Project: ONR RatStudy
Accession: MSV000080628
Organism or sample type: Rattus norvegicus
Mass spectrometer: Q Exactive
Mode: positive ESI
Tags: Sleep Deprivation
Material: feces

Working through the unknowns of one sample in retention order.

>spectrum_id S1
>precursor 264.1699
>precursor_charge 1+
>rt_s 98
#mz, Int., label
56.0500, 9.6, C3H6N+
61.0111, 2.4, 
70.0654, 2.4, 
72.0810, 3.2, 
86.0966, 2.5, 
104.0528, 24.6, 
116.0705, 9.7, C5H10NO2+
120.0807, 8.7, C8H10N+
122.0270, 3.0, 
160.0757, 100.0, C10H10NO+
161.0792, 11.5, 
200.1283, 2.1, 
201.1032, 2.3, 
202.0859, 7.5, 
219.1133, 37.6, C12H15N2O2+ loss of C2H7N
220.1162, 5.3, 
Interpretation: Ion formula probably C14H22N3O2+.
Ranked candidates for C14H18N2O2 [M+NH4]+: 4-AcO-DMT, CC(=O)Oc1cccc2[nH]cc(CCN(C)C)c12: 6%; N-[2-(5-hydroxy-1H-indol-3-yl)ethyl]-2-methylpropanamide, CC(C)C(=O)NCCc1c[nH]c2ccc(O)cc12: 4%; other: 90%

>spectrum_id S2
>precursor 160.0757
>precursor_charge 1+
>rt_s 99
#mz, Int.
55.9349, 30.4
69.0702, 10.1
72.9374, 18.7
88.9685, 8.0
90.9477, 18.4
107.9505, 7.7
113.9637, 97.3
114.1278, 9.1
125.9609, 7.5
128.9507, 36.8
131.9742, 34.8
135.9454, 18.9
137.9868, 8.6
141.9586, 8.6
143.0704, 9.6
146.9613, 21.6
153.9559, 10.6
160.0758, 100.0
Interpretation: Ion formula probably C10H10NO+. Much of the strong signal is not assigned to this ion.

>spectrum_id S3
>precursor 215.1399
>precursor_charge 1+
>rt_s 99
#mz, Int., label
56.0500, 11.6, C3H6N+
67.0546, 6.2, C5H7+
69.0702, 5.2, C5H9+
76.0397, 2.8, 
84.0809, 7.3, C5H10N+
95.0856, 7.4, C7H11+
99.0804, 7.6, C6H11O+
109.1012, 18.8, C8H13+
119.0855, 3.9, 
136.1119, 3.0, 
137.0960, 19.1, C9H13O+ loss of CH6N2O2
154.1226, 100.0, C9H16NO+ loss of CH3NO2
155.1265, 11.0, 
169.0755, 4.1, 
170.1174, 2.9, 
172.1332, 43.0, C9H18NO2+ loss of HNCO
173.1367, 4.8, 
197.1301, 3.0, 
Interpretation: Likely Dethiobiotin, CC1NC(=O)NC1CCCCCC(=O)O (C10H18N2O3, [M+H]+).
Ranked candidates for C10H18N2O3 [M+H]+: Dethiobiotin, CC1NC(=O)NC1CCCCCC(=O)O: 77%; other: 23%

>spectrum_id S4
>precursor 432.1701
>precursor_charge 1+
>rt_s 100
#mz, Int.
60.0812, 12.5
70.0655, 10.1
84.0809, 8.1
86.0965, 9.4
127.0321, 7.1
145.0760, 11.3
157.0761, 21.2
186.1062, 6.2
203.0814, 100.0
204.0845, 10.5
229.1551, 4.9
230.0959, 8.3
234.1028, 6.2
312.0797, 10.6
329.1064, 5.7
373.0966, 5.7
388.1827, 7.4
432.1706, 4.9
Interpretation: Small ions: 157.0761 C10H9N2+, 145.0760 C9H9N2+, 86.0965 C5H12N+, 84.0809 C5H10N+, 70.0655 C4H8N+, 60.0812 C3H10N+. Ranked ion formulas (unconfirmed): C20H26N5O4S+ (100% of fragment height).

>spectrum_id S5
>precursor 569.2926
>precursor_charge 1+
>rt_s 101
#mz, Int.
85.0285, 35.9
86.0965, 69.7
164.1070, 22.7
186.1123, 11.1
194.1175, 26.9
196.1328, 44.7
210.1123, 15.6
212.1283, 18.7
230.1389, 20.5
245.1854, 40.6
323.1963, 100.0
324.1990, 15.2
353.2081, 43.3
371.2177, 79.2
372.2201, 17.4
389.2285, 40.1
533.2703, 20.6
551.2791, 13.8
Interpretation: Losses from the precursor: 2 H2O to 533.2703, C6H12O6 to 389.2285, C12H20O10 to 245.1854. Small ions: 86.0965 C5H12N+, 85.0285 C4H5O2+.

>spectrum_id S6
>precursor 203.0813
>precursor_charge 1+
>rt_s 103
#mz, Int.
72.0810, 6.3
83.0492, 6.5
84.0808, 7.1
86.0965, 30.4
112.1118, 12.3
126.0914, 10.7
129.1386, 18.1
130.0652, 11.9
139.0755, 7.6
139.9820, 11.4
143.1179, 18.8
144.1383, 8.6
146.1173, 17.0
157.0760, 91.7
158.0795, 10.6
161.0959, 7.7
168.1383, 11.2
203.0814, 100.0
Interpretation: Likely formula C11H10N2O2 ([M+H]+, ion C11H11N2O2+).

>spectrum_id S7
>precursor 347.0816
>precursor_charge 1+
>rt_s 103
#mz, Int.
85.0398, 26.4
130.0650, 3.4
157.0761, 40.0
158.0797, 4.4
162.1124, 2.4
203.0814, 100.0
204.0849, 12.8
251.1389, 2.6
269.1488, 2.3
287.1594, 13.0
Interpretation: Small ions: 157.0761 C10H9N2+, 85.0398 C3H5N2O+. Ranked ion formulas (unconfirmed): C15H15N4O4S+ (76% of fragment height).

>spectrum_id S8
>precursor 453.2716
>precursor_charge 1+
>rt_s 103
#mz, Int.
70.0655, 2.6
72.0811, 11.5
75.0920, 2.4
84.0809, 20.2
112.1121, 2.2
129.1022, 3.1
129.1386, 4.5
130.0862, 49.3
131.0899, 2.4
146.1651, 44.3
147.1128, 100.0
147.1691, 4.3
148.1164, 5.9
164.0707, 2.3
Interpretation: Small ions: 146.1651 C7H20N3+, 84.0809 C5H10N+, 72.0811 C4H10N+. Ranked ion formulas (unconfirmed): C22H37N4O6+ (88% of fragment height).

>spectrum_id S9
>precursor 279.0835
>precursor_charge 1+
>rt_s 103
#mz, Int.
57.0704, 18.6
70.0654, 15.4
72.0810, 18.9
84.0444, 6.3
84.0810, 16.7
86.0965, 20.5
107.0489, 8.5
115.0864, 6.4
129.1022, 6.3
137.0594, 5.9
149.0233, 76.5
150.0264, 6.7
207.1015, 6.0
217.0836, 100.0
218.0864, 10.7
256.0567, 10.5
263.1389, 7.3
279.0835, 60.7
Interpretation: Small ions: 115.0864 C5H11N2O+, 86.0965 C5H12N+, 84.0810 C5H10N+, 84.0444 C4H6NO+, 72.0810 C4H10N+, 70.0654 C4H8N+, 57.0704 C4H9+. Ranked ion formulas (unconfirmed): C10H19N2O3S2+ (78% of fragment height).

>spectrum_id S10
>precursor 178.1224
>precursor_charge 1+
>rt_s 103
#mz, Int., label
55.9349, 3.1, 
58.0656, 18.1, C3H8N+
59.0496, 2.6, C3H7O+
88.9685, 2.7, 
91.0543, 10.1, C7H7+ loss of C4H9NO
105.0698, 4.0, C8H9+ loss of C3H7NO
119.0491, 40.8, C8H7O+ loss of C3H9N
119.0853, 2.7, C9H11+ loss of C2H5NO
120.0526, 3.9, 
123.0804, 2.7, C8H11O+ loss of C3H5N
128.9507, 11.2, 
133.0648, 4.4, C9H9O+ loss of C2H7N
135.9454, 4.8, 
146.9613, 6.7, 
149.0234, 3.8, 
153.9557, 3.6, 
155.9747, 3.2, 
178.1226, 100.0, precursor
Interpretation: Tentatively trimethyl(phenacyl)azanium, C[N+](C)(C)CC(=O)c1ccccc1 (C11H16NO, [M]+).
Ranked candidates for C11H16NO [M]+: trimethyl(phenacyl)azanium, C[N+](C)(C)CC(=O)c1ccccc1: 60%; other: 40%

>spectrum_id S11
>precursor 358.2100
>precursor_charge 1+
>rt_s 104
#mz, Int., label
70.0655, 12.9, C4H8N+
72.0811, 19.2, C4H10N+
84.0446, 8.1, C4H6NO+
84.0809, 18.2, C5H10N+
86.0966, 35.2, C5H12N+
113.0596, 8.1, C6H9O2+
116.0705, 15.1, C5H10NO2+
129.1020, 12.4, C6H13N2O+
130.0498, 7.7, C5H8NO3+
132.1019, 12.2, C6H14NO2+
166.0690, 7.9, 
182.1289, 7.9, C9H16N3O+
183.1134, 11.4, 
196.1441, 7.0, C10H18N3O+
197.1286, 7.0, C10H17N2O2+
200.1394, 7.6, C9H18N3O2+
341.2179, 9.6, 
358.2104, 100.0, precursor
Interpretation: Ion formula probably C18H29N3NaO3+. Another ion of the same compound would help confirm this.

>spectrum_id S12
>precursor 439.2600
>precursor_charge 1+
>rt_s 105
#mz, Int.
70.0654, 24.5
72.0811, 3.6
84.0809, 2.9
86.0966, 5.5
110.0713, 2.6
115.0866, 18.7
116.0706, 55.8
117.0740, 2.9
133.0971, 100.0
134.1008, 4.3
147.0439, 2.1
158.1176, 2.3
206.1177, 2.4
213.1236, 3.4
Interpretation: Small ions: 116.0706 C5H10NO2+, 115.0866 C5H11N2O+, 86.0966 C5H12N+, 70.0654 C4H8N+. Ranked ion formulas (unconfirmed): C26H35N2O4+ (88% of fragment height).

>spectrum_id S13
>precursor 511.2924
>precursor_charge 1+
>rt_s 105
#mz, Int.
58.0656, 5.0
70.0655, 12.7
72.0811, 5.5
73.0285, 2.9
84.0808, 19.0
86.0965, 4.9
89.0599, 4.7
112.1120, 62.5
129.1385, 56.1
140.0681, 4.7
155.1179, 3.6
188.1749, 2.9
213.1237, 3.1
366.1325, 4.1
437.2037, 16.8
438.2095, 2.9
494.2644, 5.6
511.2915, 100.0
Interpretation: Small ions: 129.1385 C7H17N2+, 112.1120 C7H14N+, 89.0599 C4H9O2+, 86.0965 C5H12N+, 84.0808 C5H10N+, 72.0811 C4H10N+, 70.0655 C4H8N+, 58.0656 C3H8N+.

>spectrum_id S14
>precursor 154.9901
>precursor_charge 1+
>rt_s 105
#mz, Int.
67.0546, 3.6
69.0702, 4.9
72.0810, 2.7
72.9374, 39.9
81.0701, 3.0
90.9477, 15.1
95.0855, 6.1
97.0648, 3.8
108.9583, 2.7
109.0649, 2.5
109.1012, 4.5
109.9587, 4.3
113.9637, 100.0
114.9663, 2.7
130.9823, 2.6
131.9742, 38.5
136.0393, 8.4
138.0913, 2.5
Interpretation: Reads as inorganic or metal-containing ion.

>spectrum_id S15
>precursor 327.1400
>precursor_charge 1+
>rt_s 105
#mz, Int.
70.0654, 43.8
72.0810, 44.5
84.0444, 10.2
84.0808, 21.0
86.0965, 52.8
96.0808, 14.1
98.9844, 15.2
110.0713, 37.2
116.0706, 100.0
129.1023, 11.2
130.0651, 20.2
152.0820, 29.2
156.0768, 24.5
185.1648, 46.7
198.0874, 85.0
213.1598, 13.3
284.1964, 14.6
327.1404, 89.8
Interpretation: Small ions: 116.0706 C5H10NO2+, 96.0808 C6H10N+, 86.0965 C5H12N+, 84.0808 C5H10N+, 84.0444 C4H6NO+, 72.0810 C4H10N+, 70.0654 C4H8N+. Ranked ion formulas (unconfirmed): C11H23N2O9+ (67% of fragment height).

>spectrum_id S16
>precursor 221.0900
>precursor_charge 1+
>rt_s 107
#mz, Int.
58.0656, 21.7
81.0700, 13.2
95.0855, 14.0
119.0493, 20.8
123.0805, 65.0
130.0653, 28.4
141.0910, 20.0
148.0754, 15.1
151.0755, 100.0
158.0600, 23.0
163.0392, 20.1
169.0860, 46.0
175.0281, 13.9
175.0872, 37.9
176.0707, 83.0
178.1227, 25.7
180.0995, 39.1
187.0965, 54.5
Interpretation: Small ions: 95.0855 C7H11+, 81.0700 C6H9+, 58.0656 C3H8N+.

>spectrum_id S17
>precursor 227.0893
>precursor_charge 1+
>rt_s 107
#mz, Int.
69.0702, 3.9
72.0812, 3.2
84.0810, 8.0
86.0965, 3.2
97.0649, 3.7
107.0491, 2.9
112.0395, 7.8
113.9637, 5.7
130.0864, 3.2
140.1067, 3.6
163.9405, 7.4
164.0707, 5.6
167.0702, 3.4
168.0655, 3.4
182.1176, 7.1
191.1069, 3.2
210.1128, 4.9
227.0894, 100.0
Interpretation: Small ions: 84.0810 C5H10N+, 72.0812 C4H10N+, 69.0702 C5H9+.

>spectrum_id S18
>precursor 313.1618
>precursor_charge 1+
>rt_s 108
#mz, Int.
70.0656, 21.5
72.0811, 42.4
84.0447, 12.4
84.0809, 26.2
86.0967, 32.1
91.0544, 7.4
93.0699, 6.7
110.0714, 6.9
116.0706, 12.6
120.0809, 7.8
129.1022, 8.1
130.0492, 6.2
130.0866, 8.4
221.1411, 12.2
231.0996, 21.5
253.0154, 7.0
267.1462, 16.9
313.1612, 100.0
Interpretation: Small ions: 130.0866 C6H12NO2+, 120.0809 C8H10N+, 116.0706 C5H10NO2+, 93.0699 C7H9+, 91.0544 C7H7+, 86.0967 C5H12N+, 84.0809 C5H10N+, 84.0447 C4H6NO+, 72.0811 C4H10N+, 70.0656 C4H8N+.

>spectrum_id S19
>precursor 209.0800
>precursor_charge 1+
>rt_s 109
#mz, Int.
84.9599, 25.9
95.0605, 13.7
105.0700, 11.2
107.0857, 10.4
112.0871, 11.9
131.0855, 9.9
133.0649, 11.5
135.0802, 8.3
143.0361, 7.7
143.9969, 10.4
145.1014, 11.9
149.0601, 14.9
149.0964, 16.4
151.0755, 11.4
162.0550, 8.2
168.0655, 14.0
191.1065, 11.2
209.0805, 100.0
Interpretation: Losses from the precursor: C2H4O2 to 149.0601, C2H2O3 to 135.0802. Small ions: 131.0855 C10H11+, 107.0857 C8H11+, 105.0700 C8H9+.

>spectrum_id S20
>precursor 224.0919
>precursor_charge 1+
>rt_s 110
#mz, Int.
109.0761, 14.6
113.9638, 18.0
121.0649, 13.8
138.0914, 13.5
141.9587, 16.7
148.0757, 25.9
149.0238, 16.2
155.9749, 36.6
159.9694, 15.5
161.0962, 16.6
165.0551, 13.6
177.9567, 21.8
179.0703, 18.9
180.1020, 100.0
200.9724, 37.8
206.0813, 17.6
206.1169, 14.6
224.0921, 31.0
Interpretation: Ion formula C11H14NO4+; adduct and structure open. This scan alone may not settle the call.

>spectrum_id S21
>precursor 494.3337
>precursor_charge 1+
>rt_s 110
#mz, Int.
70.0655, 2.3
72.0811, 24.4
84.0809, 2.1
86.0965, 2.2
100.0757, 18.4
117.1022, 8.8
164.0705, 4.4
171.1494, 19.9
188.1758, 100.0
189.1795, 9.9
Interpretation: Small ions: 117.1022 C5H13N2O+, 72.0811 C4H10N+.

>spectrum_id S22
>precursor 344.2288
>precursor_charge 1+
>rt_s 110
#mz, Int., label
72.0811, 4.6, 
84.0810, 2.1, 
86.0966, 2.8, 
87.0442, 2.7, 
89.0599, 100.0, C4H9O2+
90.0631, 3.8, 
133.0860, 65.8, C6H13O3+
134.0894, 4.2, 
177.1123, 15.2, C8H17O4+
221.1390, 2.1, 
239.1494, 2.6, 
283.1751, 2.9, 
327.2012, 33.0, C14H31O8+ loss of NH3
328.2047, 6.1, 
Interpretation: Tentatively heptaethylene glycol, OCCOCCOCCOCCOCCOCCOCCO (C14H30O8, [M+NH4]+). Likely class: Organooxygen compounds.
Ranked candidates for C14H30O8 [M+NH4]+: heptaethylene glycol, OCCOCCOCCOCCOCCOCCOCCO: 70%; other: 30%

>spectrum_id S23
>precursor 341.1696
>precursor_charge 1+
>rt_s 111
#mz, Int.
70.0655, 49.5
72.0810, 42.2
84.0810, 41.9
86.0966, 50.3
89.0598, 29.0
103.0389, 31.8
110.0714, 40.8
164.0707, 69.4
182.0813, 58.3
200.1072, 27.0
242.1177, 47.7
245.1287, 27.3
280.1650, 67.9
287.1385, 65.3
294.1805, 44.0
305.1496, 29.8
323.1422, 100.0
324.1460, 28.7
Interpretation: Losses from the precursor: 2 H2O to 305.1496, 3 H2O to 287.1385. Small ions: 103.0389 C4H7O3+, 89.0598 C4H9O2+, 86.0966 C5H12N+, 84.0810 C5H10N+, 72.0810 C4H10N+, 70.0655 C4H8N+.

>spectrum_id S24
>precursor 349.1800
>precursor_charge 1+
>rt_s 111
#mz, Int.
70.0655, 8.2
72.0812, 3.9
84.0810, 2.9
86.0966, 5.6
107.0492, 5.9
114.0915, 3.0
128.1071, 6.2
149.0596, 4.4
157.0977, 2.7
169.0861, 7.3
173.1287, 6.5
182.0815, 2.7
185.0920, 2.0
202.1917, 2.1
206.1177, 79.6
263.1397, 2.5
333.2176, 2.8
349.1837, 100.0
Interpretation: Small ions: 86.0966 C5H12N+, 70.0655 C4H8N+. Ranked ion formulas (unconfirmed): C15H29N2O5S+ (96% of fragment height).

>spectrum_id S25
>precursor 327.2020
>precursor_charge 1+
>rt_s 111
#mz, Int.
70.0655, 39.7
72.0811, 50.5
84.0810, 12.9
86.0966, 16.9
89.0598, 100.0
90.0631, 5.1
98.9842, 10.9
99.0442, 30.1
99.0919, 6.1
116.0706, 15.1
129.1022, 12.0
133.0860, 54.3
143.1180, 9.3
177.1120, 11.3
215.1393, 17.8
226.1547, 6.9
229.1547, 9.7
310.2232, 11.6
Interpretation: Small ions: 116.0706 C5H10NO2+, 99.0919 C5H11N2+, 89.0598 C4H9O2+, 86.0966 C5H12N+, 84.0810 C5H10N+, 72.0811 C4H10N+, 70.0655 C4H8N+. Ranked ion formulas (unconfirmed): C15H27N4O4+ (89% of fragment height).
